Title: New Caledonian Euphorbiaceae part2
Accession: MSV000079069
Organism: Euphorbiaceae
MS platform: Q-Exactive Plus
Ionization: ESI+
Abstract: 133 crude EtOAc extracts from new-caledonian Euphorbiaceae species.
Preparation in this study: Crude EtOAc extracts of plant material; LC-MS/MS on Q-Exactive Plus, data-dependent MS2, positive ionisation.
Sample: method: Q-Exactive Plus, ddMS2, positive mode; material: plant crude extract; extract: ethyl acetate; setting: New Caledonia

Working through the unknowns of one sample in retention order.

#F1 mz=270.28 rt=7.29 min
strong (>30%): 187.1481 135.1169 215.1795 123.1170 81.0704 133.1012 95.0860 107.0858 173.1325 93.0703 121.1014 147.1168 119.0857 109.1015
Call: Formula: undetermined. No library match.

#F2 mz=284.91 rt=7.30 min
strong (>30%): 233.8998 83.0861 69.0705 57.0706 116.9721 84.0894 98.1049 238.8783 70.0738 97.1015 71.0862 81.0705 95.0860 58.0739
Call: Reads as inorganic or metal-containing ion. This scan alone may not settle the call. (p = 0.78)

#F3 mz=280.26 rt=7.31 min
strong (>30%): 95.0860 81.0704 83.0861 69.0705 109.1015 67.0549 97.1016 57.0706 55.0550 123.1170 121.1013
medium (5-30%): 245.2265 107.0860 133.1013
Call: Formula: undetermined. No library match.

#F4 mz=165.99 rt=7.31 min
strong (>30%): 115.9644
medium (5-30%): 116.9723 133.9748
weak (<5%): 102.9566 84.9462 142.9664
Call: Reads as inorganic or metal-containing ion. (p = 0.80)

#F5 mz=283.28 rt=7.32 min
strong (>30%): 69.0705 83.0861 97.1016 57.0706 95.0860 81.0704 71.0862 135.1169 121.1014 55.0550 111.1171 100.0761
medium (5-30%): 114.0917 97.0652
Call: Low-mass fragments fit 83.0861 C6H11+, 81.0704 C6H9+, 71.0862 C5H11+. Formula: undetermined. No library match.

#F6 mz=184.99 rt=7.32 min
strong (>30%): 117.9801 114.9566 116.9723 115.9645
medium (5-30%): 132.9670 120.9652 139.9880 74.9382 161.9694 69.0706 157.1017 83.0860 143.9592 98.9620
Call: Reads as inorganic or metal-containing ion. (p = 0.80)

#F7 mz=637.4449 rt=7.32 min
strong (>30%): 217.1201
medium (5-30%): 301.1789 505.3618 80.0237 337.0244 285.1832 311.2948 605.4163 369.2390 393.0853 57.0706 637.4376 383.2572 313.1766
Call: Formula: undetermined. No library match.

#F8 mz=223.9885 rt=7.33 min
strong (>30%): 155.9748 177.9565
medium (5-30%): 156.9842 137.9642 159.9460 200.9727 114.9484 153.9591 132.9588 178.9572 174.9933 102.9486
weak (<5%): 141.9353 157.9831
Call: Reads as inorganic or metal-containing ion. (p = 0.80)

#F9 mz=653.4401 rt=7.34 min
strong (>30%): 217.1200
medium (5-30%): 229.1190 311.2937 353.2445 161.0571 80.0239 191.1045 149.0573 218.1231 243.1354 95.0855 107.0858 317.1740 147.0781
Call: Low-mass fragments fit 107.0858 C8H11+, 95.0855 C7H11+. Formula: undetermined. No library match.

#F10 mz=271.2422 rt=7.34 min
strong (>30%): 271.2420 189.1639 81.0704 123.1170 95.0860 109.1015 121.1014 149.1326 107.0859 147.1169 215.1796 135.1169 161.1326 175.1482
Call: Low-mass fragments fit 161.1326 C12H17+, 149.1326 C11H17+, 147.1169 C11H15+, 135.1169 C10H15+, 123.1170 C9H15+, 109.1015 C8H13+, 107.0859 C8H11+, 95.0860 C7H11+, 81.0704 C6H9+. Formula: undetermined. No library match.

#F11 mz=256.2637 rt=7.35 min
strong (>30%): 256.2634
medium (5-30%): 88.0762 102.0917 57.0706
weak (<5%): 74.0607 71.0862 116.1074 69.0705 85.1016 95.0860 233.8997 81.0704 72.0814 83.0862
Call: Low-mass fragments fit 116.1074 C6H14NO+, 102.0917 C5H12NO+, 88.0762 C4H10NO+, 85.1016 C6H13+, 83.0862 C6H11+, 74.0607 C3H8NO+, 72.0814 C4H10N+, 71.0862 C5H11+. Formula: undetermined. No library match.

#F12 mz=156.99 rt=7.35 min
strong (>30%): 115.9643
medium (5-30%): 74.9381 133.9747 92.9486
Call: Reads as inorganic or metal-containing ion. (p = 0.80)

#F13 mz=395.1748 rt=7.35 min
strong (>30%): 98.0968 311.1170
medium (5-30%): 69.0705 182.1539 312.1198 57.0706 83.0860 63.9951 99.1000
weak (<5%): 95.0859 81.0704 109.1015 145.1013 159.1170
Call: Low-mass fragments fit 98.0968 C6H12N+, 83.0860 C6H11+, 69.0705 C5H9+. Formula: undetermined. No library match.

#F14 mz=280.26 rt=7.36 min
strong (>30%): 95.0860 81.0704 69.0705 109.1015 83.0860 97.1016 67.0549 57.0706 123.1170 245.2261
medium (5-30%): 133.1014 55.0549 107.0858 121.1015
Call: Low-mass fragments fit 69.0705 C5H9+, 67.0549 C5H7+. Formula: undetermined. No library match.

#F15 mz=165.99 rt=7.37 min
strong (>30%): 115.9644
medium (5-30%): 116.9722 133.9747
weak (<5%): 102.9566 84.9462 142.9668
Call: Reads as inorganic or metal-containing ion. (p = 0.80)

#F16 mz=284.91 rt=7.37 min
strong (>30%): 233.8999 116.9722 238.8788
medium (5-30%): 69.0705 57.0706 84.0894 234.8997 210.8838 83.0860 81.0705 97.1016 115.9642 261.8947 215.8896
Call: Reads as inorganic or metal-containing ion. (p = 0.80)

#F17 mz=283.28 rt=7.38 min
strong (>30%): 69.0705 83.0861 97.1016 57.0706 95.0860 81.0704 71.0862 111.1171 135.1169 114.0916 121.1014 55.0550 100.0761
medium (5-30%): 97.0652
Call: Low-mass fragments fit 83.0861 C6H11+, 81.0704 C6H9+, 71.0862 C5H11+, 69.0705 C5H9+. Formula: undetermined. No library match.

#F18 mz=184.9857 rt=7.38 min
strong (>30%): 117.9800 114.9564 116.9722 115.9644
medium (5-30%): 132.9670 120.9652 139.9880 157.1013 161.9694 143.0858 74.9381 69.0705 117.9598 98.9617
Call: Reads as inorganic or metal-containing ion. (p = 0.80)

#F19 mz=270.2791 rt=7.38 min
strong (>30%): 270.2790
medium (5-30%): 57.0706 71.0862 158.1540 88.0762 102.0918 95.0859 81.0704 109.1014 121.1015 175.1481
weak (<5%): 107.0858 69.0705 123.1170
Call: Low-mass fragments fit 158.1540 C9H20NO+, 102.0918 C5H12NO+, 88.0762 C4H10NO+, 71.0862 C5H11+. Formula: undetermined. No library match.

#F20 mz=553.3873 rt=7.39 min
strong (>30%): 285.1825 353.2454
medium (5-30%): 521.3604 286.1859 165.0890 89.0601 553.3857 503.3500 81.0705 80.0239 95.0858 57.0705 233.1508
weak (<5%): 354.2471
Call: Low-mass fragments fit 95.0858 C7H11+, 89.0601 C4H9O2+, 57.0705 C4H9+. Formula: undetermined. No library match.

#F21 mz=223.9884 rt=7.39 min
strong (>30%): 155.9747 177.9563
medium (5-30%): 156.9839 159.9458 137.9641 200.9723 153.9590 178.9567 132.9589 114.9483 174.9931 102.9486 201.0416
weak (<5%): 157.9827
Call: Reads as inorganic or metal-containing ion. (p = 0.80)

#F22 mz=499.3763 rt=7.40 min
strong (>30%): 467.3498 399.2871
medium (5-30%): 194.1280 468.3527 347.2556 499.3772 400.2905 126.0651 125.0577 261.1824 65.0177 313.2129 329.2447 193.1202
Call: Formula: undetermined. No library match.

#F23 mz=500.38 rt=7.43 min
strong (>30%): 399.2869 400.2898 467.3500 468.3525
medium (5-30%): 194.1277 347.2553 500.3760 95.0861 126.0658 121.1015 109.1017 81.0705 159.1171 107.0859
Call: Low-mass fragments fit 159.1171 C12H15+, 109.1017 C8H13+, 107.0859 C8H11+, 95.0861 C7H11+, 81.0705 C6H9+. Formula: undetermined. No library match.

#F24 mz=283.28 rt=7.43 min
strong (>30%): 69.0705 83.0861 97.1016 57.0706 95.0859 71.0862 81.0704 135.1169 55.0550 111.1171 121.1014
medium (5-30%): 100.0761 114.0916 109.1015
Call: Low-mass fragments fit 83.0861 C6H11+, 81.0704 C6H9+, 71.0862 C5H11+. Formula: undetermined. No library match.

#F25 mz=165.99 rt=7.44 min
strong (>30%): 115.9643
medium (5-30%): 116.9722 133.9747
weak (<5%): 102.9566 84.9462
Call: Reads as inorganic or metal-containing ion. (p = 0.80)

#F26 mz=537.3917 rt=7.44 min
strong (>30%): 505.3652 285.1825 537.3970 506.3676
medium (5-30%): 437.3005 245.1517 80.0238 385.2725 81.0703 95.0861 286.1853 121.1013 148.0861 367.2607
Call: Low-mass fragments fit 95.0861 C7H11+, 81.0703 C6H9+. Formula: undetermined. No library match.

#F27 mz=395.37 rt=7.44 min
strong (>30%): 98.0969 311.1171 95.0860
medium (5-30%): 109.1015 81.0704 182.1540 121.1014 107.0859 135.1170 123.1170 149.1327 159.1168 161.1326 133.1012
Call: Low-mass fragments fit 161.1326 C12H17+, 159.1168 C12H15+, 149.1327 C11H17+, 135.1170 C10H15+, 133.1012 C10H13+, 123.1170 C9H15+, 109.1015 C8H13+, 107.0859 C8H11+, 98.0969 C6H12N+, 95.0860 C7H11+, 81.0704 C6H9+. Formula: undetermined. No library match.

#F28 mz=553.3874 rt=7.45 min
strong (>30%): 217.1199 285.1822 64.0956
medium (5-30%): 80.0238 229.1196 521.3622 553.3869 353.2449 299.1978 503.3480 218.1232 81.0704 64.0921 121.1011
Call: Low-mass fragments fit 81.0704 C6H9+. Formula: undetermined. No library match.

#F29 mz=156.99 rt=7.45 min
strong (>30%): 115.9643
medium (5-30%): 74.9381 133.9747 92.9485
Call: Reads as inorganic or metal-containing ion. (p = 0.80)
